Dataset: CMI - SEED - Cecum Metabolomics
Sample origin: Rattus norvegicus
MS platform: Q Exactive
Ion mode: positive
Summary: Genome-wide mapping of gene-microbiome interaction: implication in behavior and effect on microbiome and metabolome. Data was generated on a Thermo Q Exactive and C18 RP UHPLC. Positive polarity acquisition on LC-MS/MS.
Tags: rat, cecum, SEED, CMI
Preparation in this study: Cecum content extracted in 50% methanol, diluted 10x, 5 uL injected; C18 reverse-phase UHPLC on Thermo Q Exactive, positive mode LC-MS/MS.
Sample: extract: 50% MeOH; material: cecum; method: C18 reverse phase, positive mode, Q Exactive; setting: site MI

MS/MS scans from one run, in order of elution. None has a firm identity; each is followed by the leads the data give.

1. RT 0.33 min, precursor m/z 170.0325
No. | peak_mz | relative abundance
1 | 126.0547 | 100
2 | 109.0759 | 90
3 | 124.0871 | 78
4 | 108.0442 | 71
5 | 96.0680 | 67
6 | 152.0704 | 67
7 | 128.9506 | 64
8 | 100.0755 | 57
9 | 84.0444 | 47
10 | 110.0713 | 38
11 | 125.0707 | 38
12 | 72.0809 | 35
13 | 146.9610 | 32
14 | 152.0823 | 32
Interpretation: Likely inorganic or metal-containing ion. This scan alone may not settle the call. Estimated probability 0.78.

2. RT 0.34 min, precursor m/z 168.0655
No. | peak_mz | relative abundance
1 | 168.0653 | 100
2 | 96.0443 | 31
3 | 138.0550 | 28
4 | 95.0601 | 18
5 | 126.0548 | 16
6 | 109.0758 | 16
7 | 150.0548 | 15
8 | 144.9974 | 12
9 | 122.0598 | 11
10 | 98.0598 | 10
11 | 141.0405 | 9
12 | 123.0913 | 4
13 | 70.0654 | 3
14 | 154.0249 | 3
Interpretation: Ion formula probably C8H10NO3+. Estimated probability 0.70.
Assigned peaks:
- m/z 168.0653 C8H10NO3+ (precursor)
- m/z 150.0548 C8H8NO2+
- m/z 138.0550 C7H8NO2+
- m/z 126.0548 C6H8NO2+
- m/z 122.0598 C7H8NO+
- m/z 98.0598 C5H8NO+
- m/z 96.0443 C5H6NO+
- m/z 70.0654 C4H8N+

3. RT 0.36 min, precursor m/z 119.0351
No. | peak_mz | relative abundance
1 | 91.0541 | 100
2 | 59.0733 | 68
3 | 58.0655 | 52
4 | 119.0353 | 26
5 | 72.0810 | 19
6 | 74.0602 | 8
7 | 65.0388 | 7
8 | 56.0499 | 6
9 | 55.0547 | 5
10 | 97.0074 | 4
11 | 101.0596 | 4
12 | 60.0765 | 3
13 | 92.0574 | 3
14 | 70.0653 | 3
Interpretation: Ion formula C5H3N4+; adduct and structure open. This ion alone may not settle the call.

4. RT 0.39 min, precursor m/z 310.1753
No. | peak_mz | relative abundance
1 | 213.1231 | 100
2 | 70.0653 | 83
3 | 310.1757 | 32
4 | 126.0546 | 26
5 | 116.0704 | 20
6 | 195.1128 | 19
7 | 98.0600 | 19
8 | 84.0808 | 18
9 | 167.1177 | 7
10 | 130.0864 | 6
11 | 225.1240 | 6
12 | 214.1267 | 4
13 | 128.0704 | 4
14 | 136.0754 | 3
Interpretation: Likely Pro-Pro-Pro, O=C(O)C1CCCN1C(=O)C1CCCN1C(=O)C1CCCN1 or a close isomer (C15H23N3O4, [M+H]+). Likely class: Polypeptides. Estimated probability 0.78.
Structure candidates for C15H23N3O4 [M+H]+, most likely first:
- Pro-Pro-Pro, O=C(O)C1CCCN1C(=O)C1CCCN1C(=O)C1CCCN1, p=0.78
- none of these, p=0.22
Assigned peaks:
- m/z 310.1757 C15H24N3O4+ (precursor)
- m/z 225.1240 C11H17N2O3+
- m/z 213.1231 C10H17N2O3+
- m/z 195.1128 C10H15N2O2+
- m/z 167.1177 C9H15N2O+
- m/z 130.0864 C6H12NO2+
- m/z 126.0546 C6H8NO2+
- m/z 116.0704 C5H10NO2+
- m/z 98.0600 C5H8NO+
- m/z 84.0808 C5H10N+
- m/z 70.0653 C4H8N+

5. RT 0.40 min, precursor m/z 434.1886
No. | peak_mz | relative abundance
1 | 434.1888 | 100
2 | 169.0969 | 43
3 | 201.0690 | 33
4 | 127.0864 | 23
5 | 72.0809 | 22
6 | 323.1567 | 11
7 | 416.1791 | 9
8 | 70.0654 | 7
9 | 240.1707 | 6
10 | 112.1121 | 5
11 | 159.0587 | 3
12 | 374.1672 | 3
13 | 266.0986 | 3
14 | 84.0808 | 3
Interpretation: Likely formula C17H31N5O4S2 ([M+H]+, ion C17H32N5O4S2+). Likely class: Carboxylic acids and derivatives. Estimated probability 0.86.
Assigned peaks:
- m/z 434.1888 C17H32N5O4S2+ (precursor)
- m/z 416.1791 C17H30N5O3S2+
- m/z 374.1672 C15H28N5O2S2+
- m/z 323.1567 C12H27N4O2S2+
- m/z 266.0986 C9H20N3O2S2+
- m/z 240.1707 C12H22N3O2+
- m/z 169.0969 C8H13N2O2+
- m/z 159.0587 C6H11N2OS+
- m/z 127.0864 C6H11N2O+
- m/z 112.1121 C7H14N+
- m/z 84.0808 C5H10N+
- m/z 72.0809 C4H10N+
- m/z 70.0654 C4H8N+

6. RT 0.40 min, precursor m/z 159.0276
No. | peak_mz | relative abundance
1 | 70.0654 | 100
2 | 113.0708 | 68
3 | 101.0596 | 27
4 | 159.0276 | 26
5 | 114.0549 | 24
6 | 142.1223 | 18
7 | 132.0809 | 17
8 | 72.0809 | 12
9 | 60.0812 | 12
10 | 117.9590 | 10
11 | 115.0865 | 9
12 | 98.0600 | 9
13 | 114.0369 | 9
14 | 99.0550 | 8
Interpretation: Ion formula probably C5H4N4NaO+. May be an in-source fragment. Much of the strong signal is not assigned to this ion.

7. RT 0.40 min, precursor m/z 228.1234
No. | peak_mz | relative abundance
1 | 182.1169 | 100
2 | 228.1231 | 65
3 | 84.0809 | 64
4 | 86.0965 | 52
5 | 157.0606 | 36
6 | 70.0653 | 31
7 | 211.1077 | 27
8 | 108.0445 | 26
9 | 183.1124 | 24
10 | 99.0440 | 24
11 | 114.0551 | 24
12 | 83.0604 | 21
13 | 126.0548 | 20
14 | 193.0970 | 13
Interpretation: Likely formula C11H17NO4 ([M+H]+, ion C11H18NO4+). Estimated probability 0.73.
Structure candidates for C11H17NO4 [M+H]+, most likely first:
- CCC(C)C(NC(=O)C=CC(C)=O)C(=O)O (in silico), p=0.15
- CC(=O)C=CC(=O)NC(CC(C)C)C(=O)O (in silico), p=0.04
- none of these, p=0.81
Assigned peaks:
- m/z 228.1231 C11H18NO4+ (precursor)
- m/z 182.1169 C10H16NO2+
- m/z 126.0548 C6H8NO2+
- m/z 114.0551 C5H8NO2+
- m/z 108.0445 C6H6NO+
- m/z 99.0440 C5H7O2+
- m/z 86.0965 C5H12N+
- m/z 84.0809 C5H10N+
- m/z 70.0653 C4H8N+

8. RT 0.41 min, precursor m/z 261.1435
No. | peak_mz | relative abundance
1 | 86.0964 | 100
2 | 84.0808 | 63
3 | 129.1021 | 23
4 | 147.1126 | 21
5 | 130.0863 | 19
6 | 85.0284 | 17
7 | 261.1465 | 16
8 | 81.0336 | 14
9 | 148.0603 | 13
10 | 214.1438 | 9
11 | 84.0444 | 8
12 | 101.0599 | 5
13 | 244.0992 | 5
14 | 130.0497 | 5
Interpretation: Likely Leu-Glu, CC(C)CC(N)C(=O)NC(CCC(=O)O)C(=O)O or a close isomer (C11H20N2O5, [M+H]+). Likely class: Carboxylic acids and derivatives. Estimated probability 0.76.
Structure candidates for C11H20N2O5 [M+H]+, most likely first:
- Leu-Glu, CC(C)CC(N)C(=O)NC(CCC(=O)O)C(=O)O, p=0.18
- Isoleucylglutamate, CCC(C)C(N)C(=O)NC(CCC(=O)O)C(=O)O, p=0.04
- none of these, p=0.78
Assigned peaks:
- m/z 261.1465 C11H21N2O5+ (precursor)
- m/z 148.0603 C5H10NO4+
- m/z 147.1126 C6H15N2O2+
- m/z 130.0863 C6H12NO2+
- m/z 130.0497 C5H8NO3+
- m/z 129.1021 C6H13N2O+
- m/z 101.0599 C5H9O2+
- m/z 86.0964 C5H12N+
- m/z 85.0284 C4H5O2+
- m/z 84.0808 C5H10N+
- m/z 84.0444 C4H6NO+
- m/z 81.0336 C5H5O+

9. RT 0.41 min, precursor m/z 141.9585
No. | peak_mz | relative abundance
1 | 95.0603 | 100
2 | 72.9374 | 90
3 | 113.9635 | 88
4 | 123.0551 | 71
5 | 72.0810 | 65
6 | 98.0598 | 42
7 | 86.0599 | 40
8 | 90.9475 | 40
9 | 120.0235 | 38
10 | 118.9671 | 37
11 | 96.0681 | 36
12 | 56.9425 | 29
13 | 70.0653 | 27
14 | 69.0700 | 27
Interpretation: Reads as iron adduct ion (FeC3H4NO2+). This scan alone may not settle the call. Estimated probability 0.94.

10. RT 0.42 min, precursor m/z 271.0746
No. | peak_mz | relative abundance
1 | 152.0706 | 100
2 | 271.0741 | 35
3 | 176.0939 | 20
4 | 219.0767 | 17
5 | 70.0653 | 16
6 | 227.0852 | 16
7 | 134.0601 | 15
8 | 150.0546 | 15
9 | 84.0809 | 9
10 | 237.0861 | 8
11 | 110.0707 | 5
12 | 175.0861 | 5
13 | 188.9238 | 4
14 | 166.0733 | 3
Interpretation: Ion formula probably C11H15N2O4S+. Estimated probability 0.72.
Structure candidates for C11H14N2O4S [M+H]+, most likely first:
- Cc1ncc(CO)c(C2NC(C(=O)O)CS2)c1O, p=0.33
- none of these, p=0.67
Assigned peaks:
- m/z 271.0741 C11H15N2O4S+ (precursor)
- m/z 237.0861 C11H13N2O4+
- m/z 227.0852 C10H15N2O2S+
- m/z 219.0767 C11H11N2O3+
- m/z 176.0939 C10H12N2O+•
- m/z 175.0861 C10H11N2O+
- m/z 152.0706 C8H10NO2+
- m/z 150.0546 C8H8NO2+
- m/z 134.0601 C8H8NO+
- m/z 84.0809 C5H10N+
- m/z 70.0653 C4H8N+

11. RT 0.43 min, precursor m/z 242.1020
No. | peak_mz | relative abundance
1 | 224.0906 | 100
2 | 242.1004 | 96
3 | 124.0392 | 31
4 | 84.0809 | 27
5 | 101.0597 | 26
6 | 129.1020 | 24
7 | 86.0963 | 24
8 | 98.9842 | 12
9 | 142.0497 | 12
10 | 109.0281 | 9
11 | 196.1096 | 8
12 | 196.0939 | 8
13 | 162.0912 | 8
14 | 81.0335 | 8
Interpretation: Neutral losses: H2O to 224.0906. Candidate ion formulas, none certain: C11H16NO5+ (score 0.91, explains 61%). Top candidate: [M+H]+ of C11H15NO5. Assuming C11H16NO5+: main product ions: 224.0906 C11H14NO4+, 162.0912 C10H12NO+, 142.0497 C6H8NO3+, 124.0392 C6H6NO2+, 109.0281 C6H5O2+, 101.0597 C5H9O2+, 86.0963 C5H12N+, 84.0809 C5H10N+, 81.0335 C5H5O+. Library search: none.

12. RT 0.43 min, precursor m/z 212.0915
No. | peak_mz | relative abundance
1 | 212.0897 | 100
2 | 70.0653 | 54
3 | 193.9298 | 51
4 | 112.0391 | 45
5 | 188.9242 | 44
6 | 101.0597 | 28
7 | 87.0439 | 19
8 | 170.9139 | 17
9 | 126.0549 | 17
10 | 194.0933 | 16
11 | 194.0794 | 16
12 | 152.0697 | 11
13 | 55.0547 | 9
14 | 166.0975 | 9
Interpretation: Neutral losses: C2H4O2 to 152.0697. Fragments with one fitting formula: 166.0975 C8H12N3O+, 126.0549 C6H8NO2+, 112.0391 C5H6NO2+, 101.0597 C5H9O2+, 87.0439 C4H7O2+, 70.0653 C4H8N+, 55.0547 C4H7+. Often a marker: 70.0653 (proline immonium); isomers are possible. No confident formula. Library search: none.

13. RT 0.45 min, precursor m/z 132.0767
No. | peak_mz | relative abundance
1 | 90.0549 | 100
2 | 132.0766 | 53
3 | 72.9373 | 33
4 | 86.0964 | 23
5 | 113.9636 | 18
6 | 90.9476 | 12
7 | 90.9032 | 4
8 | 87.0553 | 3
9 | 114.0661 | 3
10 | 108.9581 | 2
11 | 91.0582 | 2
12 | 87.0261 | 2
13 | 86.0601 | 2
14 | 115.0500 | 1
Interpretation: Likely Creatine, CN(CC(=O)O)C(=N)N (C4H9N3O2, [M+H]+). Likely class: Carboxylic acids and derivatives. Estimated probability 0.87.
Structure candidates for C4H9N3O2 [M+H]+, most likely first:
- Creatine, CN(CC(=O)O)C(=N)N, p=0.87
- none of these, p=0.13
Assigned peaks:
- m/z 132.0766 C4H10N3O2+ (precursor)
- m/z 90.0549 C3H8NO2+

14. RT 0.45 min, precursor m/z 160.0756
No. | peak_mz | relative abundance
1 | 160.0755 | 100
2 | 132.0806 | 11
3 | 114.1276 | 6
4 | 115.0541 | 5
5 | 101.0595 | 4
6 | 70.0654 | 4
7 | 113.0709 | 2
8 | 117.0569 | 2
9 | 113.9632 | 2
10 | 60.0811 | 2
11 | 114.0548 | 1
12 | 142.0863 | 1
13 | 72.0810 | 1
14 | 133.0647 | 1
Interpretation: Likely formula C10H9NO ([M+H]+, ion C10H10NO+).

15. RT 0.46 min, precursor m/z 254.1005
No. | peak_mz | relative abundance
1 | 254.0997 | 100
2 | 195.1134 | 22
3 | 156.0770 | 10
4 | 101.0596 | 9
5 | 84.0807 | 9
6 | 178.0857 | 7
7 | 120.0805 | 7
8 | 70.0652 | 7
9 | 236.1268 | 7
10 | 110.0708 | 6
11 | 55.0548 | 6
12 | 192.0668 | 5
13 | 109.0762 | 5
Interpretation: Ion formula probably C10H17NNaO5+. This ion alone may not settle the call. Estimated probability 0.51.
Assigned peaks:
- m/z 254.0997 C10H17NNaO5+ (precursor)
- m/z 178.0857 C10H12NO2+
- m/z 120.0805 C8H10N+
- m/z 101.0596 C5H9O2+
- m/z 84.0807 C5H10N+
- m/z 70.0652 C4H8N+
- m/z 55.0548 C4H7+

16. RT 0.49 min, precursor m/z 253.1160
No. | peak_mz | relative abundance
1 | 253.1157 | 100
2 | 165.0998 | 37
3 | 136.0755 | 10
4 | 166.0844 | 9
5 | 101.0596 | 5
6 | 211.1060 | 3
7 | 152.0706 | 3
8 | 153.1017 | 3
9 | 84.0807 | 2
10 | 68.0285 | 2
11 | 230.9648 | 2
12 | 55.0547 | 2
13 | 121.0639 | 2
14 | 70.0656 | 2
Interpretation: Likely N,N'-Diacetyl-lysine, CC(=O)NCCCCC(NC(C)=O)C(=O)O (C10H18N2O4, [M+Na]+). Likely class: Carboxylic acids and derivatives. Estimated probability 0.73.
Structure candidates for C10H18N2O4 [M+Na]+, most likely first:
- N,N'-Diacetyl-lysine, CC(=O)NCCCCC(NC(C)=O)C(=O)O, p=0.73
- none of these, p=0.27
Assigned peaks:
- m/z 253.1157 C10H18N2NaO4+ (precursor)
- m/z 211.1060 C8H16N2NaO3+
- m/z 166.0844 C7H13NNaO2+
- m/z 165.0998 C7H14N2NaO+
- m/z 153.1017 C8H13N2O+
- m/z 152.0706 C8H10NO2+
- m/z 136.0755 C8H10NO+
- m/z 121.0639 C8H9O+
- m/z 101.0596 C5H9O2+
- m/z 84.0807 C5H10N+
- m/z 70.0656 C4H8N+
- m/z 55.0547 C4H7+

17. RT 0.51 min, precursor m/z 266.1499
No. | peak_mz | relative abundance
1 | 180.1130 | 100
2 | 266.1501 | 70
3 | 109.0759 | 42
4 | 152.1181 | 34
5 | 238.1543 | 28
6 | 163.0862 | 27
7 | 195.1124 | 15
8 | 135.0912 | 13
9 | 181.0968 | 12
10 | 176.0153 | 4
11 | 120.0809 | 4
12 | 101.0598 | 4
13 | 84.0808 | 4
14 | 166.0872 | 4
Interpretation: Ion formula probably C13H20N3O3+. This ion alone may not settle the call. Estimated probability 0.61.
Assigned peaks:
- m/z 266.1501 C13H20N3O3+ (precursor)
- m/z 238.1543 C12H20N3O2+
- m/z 195.1124 C10H15N2O2+
- m/z 181.0968 C9H13N2O2+
- m/z 180.1130 C9H14N3O+
- m/z 163.0862 C9H11N2O+
- m/z 152.1181 C8H14N3+
- m/z 135.0912 C8H11N2+
- m/z 120.0809 C8H10N+
- m/z 109.0759 C6H9N2+
- m/z 101.0598 C5H9O2+
- m/z 84.0808 C5H10N+

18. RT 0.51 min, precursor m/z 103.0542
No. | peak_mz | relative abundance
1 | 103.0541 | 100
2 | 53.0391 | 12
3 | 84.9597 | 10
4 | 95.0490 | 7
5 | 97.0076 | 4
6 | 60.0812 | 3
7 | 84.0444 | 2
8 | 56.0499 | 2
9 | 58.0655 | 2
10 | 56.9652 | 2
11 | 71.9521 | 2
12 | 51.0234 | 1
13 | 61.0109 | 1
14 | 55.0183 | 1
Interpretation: Ion formula C8H7+; adduct and structure open. This scan alone may not settle the call.

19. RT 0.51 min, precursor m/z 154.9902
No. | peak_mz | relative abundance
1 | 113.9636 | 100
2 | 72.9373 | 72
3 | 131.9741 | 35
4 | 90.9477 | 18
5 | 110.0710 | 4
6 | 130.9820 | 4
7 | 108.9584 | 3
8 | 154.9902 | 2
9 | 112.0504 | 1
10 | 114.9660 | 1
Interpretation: Likely inorganic or metal-containing ion. Estimated probability 0.80.

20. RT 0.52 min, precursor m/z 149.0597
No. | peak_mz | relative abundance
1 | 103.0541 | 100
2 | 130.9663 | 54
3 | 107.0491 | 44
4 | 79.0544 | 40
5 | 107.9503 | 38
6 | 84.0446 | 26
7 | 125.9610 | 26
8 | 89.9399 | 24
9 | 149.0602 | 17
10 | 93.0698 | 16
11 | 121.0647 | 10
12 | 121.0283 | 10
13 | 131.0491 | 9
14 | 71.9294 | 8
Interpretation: Likely formula C9H8O2 ([M+H]+, ion C9H9O2+). Estimated probability 0.87.
Assigned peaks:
- m/z 149.0602 C9H9O2+ (precursor)
- m/z 131.0491 C9H7O+
- m/z 121.0647 C8H9O+
- m/z 121.0283 C7H5O2+
- m/z 107.0491 C7H7O+
- m/z 103.0541 C8H7+
- m/z 93.0698 C7H9+
- m/z 79.0544 C6H7+

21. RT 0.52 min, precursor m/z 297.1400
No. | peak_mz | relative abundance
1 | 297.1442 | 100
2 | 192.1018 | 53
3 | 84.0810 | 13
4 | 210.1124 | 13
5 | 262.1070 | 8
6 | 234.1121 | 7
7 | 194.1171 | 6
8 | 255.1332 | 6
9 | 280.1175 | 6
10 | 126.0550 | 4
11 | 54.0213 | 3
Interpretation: Fragments with one fitting formula: 126.0550 C6H8NO2+, 84.0810 C5H10N+. Often a marker: 84.0810 (lysine or pipecolate immonium); isomers are possible. No confident formula. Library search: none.

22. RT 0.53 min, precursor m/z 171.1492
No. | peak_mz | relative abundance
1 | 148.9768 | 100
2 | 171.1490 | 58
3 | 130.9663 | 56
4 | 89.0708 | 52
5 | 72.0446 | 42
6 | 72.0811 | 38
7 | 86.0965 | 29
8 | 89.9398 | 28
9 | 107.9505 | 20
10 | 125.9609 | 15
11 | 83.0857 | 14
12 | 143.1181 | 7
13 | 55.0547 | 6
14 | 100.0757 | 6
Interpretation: Ion formula probably C9H19N2O+.

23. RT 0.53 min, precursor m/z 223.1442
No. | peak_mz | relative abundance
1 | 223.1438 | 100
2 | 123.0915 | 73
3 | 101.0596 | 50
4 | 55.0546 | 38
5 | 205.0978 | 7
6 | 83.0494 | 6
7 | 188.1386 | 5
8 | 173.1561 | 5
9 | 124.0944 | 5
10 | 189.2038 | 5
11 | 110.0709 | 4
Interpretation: Ion formula probably C12H19N2O2+. Estimated probability 0.84.
Assigned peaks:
- m/z 223.1438 C12H19N2O2+ (precursor)
- m/z 123.0915 C7H11N2+
- m/z 101.0596 C5H9O2+
- m/z 83.0494 C5H7O+
- m/z 55.0546 C4H7+

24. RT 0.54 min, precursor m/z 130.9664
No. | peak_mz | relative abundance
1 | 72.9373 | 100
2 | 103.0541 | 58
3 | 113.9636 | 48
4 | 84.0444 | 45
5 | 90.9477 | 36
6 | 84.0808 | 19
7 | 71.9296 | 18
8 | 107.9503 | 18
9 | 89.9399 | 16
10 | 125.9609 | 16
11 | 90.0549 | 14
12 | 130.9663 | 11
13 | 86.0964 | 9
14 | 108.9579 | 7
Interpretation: Reads as iron adduct ion (FeC2H5NO2+). Estimated probability 0.97.

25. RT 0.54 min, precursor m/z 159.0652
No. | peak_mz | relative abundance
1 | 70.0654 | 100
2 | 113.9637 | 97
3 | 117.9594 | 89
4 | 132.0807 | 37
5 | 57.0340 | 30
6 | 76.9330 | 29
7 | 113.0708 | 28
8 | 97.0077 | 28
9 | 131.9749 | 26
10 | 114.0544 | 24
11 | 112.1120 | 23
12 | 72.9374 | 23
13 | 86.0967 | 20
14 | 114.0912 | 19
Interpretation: Fragments with one fitting formula: 114.0544 C5H8NO2+, 113.0708 C5H9N2O+, 57.0340 C3H5O+. No confident formula. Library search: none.

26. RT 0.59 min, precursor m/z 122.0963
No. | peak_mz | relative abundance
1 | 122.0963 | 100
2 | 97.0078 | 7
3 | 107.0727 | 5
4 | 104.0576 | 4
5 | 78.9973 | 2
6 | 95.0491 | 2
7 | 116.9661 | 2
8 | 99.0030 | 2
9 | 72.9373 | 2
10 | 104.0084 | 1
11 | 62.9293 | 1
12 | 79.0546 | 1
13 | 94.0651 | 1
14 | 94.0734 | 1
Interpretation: Likely formula C8H11N ([M+H]+, ion C8H12N+).

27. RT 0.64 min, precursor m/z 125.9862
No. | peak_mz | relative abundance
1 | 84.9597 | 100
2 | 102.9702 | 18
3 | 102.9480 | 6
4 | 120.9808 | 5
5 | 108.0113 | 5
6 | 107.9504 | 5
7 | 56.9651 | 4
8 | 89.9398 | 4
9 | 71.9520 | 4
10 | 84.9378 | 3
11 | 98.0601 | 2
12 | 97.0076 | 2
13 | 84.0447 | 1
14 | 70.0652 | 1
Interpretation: Reads as calcium adduct ion (CaC3H4NO2+). Estimated probability 0.65.

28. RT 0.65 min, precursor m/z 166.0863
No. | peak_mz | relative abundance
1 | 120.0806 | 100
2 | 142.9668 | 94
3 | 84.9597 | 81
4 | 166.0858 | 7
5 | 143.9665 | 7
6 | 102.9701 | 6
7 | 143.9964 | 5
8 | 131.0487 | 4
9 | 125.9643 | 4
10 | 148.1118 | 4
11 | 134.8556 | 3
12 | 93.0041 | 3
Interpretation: Likely Phenylalanine, NC(Cc1ccccc1)C(=O)O (C9H11NO2, [M+H]+). Much of the strong signal is not assigned to this ion.

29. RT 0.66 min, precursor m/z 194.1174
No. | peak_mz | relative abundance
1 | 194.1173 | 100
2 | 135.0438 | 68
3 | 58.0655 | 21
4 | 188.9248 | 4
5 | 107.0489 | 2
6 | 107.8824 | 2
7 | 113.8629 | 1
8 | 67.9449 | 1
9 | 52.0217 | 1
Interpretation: Tentatively (4-carboxyphenyl)methyl-trimethylazanium, C[N+](C)(C)Cc1ccc(C(=O)O)cc1 (C11H16NO2, [M]+). Estimated probability 0.58.
Structure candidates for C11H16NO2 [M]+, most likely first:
- (4-carboxyphenyl)methyl-trimethylazanium, C[N+](C)(C)Cc1ccc(C(=O)O)cc1, p=0.58
- (3-carboxyphenyl)methyl-trimethylazanium, C[N+](C)(C)Cc1cccc(C(=O)O)c1, p=0.06
- none of these, p=0.36
Assigned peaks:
- m/z 194.1173 C11H16NO2+ (precursor)
- m/z 135.0438 C8H7O2+
- m/z 58.0655 C3H8N+
